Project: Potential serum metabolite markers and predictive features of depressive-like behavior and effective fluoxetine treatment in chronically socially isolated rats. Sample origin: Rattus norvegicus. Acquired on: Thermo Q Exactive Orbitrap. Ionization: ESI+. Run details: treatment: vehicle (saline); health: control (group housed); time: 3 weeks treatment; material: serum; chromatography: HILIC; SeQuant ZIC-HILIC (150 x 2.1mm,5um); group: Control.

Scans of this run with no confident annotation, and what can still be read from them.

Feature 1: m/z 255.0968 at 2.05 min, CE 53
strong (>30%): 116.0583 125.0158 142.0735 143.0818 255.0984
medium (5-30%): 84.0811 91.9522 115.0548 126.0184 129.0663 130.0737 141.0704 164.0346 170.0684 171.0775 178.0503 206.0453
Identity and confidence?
Ion formula probably C13H17ClNO2+. The selected precursor is its M+1 isotope peak.

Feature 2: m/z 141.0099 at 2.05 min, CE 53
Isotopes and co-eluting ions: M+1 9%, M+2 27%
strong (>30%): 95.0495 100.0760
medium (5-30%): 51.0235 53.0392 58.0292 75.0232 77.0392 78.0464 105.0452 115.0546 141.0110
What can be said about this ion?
No formula scored well. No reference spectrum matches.

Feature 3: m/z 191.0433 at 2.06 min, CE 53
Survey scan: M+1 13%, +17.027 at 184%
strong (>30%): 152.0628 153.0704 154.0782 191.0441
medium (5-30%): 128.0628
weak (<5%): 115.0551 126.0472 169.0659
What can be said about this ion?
The ion is C12H10Cl+. The selected precursor is its M+2 isotope peak.

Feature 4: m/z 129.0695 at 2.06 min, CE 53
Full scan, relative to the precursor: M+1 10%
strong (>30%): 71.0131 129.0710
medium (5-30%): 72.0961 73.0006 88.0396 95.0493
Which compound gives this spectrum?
Ion formula probably C10H9+. This scan alone may not settle the call.

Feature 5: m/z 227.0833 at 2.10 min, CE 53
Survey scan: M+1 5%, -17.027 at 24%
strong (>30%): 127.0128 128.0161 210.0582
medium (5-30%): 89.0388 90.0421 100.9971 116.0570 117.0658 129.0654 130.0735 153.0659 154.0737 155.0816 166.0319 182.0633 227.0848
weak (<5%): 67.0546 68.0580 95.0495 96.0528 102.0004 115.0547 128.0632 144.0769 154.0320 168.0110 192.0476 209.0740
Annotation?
Likely iron adduct ion: FeC9H19N2O+. This scan alone may not settle the call.

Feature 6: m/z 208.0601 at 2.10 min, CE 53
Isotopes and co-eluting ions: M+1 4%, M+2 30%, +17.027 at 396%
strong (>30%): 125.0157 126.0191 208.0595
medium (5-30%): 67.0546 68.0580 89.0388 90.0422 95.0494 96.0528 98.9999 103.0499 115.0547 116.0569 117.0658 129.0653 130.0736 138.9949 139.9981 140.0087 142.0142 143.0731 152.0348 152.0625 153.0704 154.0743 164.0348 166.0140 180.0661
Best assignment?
The ion is C12H12ClO+. The selected precursor is its M+1 isotope peak.

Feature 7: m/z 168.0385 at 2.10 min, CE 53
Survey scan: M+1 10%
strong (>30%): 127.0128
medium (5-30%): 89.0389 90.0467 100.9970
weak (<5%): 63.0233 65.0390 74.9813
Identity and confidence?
The ion is C9H9ClN+. The selected precursor is its M+2 isotope peak.

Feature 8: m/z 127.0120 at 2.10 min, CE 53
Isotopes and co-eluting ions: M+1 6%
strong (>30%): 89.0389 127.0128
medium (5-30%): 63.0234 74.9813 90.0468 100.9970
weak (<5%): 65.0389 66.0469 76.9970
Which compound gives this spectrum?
The ion is C7H6Cl+. The selected precursor is its M+2 isotope peak.

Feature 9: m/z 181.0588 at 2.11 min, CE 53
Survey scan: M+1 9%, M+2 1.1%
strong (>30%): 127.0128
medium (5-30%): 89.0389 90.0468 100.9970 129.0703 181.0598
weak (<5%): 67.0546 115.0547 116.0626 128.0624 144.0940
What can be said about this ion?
The ion is C11H12Cl+. The selected precursor is its M+2 isotope peak.

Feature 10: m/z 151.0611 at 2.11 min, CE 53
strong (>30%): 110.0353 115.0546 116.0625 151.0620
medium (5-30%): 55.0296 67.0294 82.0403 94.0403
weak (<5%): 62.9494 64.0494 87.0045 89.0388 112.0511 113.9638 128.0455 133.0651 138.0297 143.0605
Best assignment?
No formula scored well. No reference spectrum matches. The spectrum may be mixed.

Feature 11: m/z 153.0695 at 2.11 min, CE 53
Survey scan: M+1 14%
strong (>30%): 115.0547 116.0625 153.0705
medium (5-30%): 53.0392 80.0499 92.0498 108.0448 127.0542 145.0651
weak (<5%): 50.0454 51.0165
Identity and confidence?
Ion formula probably C12H9+.

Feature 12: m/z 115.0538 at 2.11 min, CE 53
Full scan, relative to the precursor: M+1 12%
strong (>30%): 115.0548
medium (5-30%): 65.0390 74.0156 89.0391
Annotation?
Ion formula probably C9H7+.
Annotated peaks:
- 65.0390 C5H5+ loss of C4H2
- 89.0391 C7H5+ loss of C2H2
- 115.0548 precursor

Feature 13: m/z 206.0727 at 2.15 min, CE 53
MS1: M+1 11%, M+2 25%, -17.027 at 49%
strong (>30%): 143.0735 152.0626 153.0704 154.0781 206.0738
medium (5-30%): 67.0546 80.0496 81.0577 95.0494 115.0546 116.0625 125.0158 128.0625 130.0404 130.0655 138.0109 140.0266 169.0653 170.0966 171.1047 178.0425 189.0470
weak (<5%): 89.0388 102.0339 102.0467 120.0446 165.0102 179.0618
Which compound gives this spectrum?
The ion is C12H13ClN+. Class: Benzene and substituted derivatives. This ion alone may not settle the call.
Annotated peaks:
- 67.0546 C5H7+ loss of C7H6ClN
- 80.0496 C5H6N+ loss of C7H7Cl
- 89.0388 C7H5+ loss of C5H8ClN
- 102.0339 C7H4N+ loss of C5H9Cl
- 115.0546 C9H7+ loss of C3H6ClN
- 125.0158 C7H6Cl+ loss of C5H7N
- 128.0625 C10H8+•
- 130.0655 C9H8N+ loss of C3H5Cl
- 138.0109 C7H5ClN+ loss of C5H8
- 140.0266 C7H7ClN+ loss of C5H6
- 143.0735 C10H9N+•
- 154.0781 C12H10+•
- 170.0966 C12H12N+ loss of HCl
- 178.0425 C10H9ClN+ loss of C2H4
- 189.0470 C12H10Cl+ loss of NH3
- 206.0738 precursor

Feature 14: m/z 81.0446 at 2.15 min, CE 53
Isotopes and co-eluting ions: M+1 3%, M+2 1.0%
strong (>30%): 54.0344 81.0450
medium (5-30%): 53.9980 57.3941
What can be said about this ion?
Likely formula C4H4N2 ([M+H]+, ion C4H5N2+).
Chance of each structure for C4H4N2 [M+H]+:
- Pyrimidine, c1cncnc1, p=29%
- Pyridazine, c1ccnnc1, p=7%
- Pyrazine, c1cnccn1, p=7%
- other, p=57%
Annotated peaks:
- 54.0344 C3H4N+ loss of HCN
- 81.0450 precursor

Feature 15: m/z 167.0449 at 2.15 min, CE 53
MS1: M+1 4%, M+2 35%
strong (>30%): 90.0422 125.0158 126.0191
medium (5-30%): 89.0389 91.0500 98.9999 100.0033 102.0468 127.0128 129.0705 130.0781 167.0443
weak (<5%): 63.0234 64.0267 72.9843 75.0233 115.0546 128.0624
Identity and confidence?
The ion is C9H9ClN+. The selected precursor is its M+1 isotope peak.

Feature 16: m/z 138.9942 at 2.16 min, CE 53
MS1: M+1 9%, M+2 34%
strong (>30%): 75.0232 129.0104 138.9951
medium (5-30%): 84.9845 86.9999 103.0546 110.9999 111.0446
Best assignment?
Ion formula probably C7H4ClO+.
Annotated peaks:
- 84.9845 C4H2Cl+ loss of C3H2O
- 110.9999 C6H4Cl+ loss of CO
- 138.9951 precursor

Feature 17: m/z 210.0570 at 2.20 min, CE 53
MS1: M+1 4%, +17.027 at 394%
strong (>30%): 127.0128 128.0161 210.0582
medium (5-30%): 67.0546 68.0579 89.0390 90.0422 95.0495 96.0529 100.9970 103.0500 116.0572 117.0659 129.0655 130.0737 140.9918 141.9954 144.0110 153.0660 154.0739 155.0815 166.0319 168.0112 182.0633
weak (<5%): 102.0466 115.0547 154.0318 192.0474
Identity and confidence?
Likely iron adduct ion: FeC9H16NO+.

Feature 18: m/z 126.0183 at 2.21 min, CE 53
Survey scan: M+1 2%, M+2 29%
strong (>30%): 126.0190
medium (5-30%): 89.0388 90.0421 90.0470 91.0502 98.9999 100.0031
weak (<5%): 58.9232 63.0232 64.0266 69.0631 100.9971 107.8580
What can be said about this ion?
The ion is C7H6Cl+. The selected precursor is its M+1 isotope peak.

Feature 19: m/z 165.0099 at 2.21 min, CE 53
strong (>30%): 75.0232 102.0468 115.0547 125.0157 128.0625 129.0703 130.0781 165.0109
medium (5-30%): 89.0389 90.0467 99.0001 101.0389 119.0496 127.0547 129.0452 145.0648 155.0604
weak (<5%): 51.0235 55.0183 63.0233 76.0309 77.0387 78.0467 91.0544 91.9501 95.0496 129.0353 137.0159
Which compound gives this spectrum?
Ion formula probably C9H6ClO+. The call may need more than this one scan. The spectrum may be mixed.
